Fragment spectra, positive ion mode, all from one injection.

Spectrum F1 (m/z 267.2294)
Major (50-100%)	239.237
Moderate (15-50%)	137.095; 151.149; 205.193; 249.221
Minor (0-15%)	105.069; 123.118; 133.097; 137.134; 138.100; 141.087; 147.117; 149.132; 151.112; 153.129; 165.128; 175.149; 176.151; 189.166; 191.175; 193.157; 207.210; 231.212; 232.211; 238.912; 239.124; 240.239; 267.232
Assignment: Best ion formula, uncertain: C17H31O2+. Elutes at 6.7 min.
Assigned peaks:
267.232 C17H31O2+ (precursor)
249.221 C17H29O+
239.237 C16H31O+
231.212 C17H27+
207.210 C15H27+
205.193 C15H25+
193.157 C13H21O+
189.166 C14H21+
165.128 C11H17O+
153.129 C10H17O+
151.149 C11H19+
151.112 C10H15O+
149.132 C11H17+
137.134 C10H17+
137.095 C9H13O+
123.118 C9H15+
105.069 C8H9+

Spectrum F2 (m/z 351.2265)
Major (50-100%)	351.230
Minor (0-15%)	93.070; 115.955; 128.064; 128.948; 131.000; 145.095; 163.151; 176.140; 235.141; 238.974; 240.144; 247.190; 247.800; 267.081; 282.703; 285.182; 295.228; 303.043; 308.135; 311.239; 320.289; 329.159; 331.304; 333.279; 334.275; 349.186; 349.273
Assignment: Best ion formula, uncertain: C22H32NaO2+. Another ion of the same compound would help confirm this. Elutes at 7.9 min.

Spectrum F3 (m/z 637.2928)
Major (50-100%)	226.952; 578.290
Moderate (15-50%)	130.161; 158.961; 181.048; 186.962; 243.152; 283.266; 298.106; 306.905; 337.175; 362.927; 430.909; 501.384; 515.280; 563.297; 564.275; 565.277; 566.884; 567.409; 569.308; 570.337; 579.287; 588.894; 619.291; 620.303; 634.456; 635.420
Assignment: Best ion formula, uncertain: C34H46NaO10+. A better scan would help confirm this. Elutes at 10.1 min.

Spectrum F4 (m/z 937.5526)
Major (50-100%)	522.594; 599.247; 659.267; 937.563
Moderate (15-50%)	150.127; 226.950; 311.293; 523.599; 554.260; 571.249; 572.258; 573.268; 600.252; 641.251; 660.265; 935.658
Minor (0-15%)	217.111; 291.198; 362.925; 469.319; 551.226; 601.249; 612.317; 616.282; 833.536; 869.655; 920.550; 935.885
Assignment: Best ion formula, uncertain: C47H87O14P2+. Another ion of the same compound would help confirm this. Elutes at 11.7 min.

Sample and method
Sample origin: Cyanobacteria
Instrument: maXis
Preparation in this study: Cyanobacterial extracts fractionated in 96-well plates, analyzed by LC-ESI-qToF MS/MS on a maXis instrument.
Method: LC-ESI-qToF MS/MS, maXis
Project: Cyanobacteria
MassIVE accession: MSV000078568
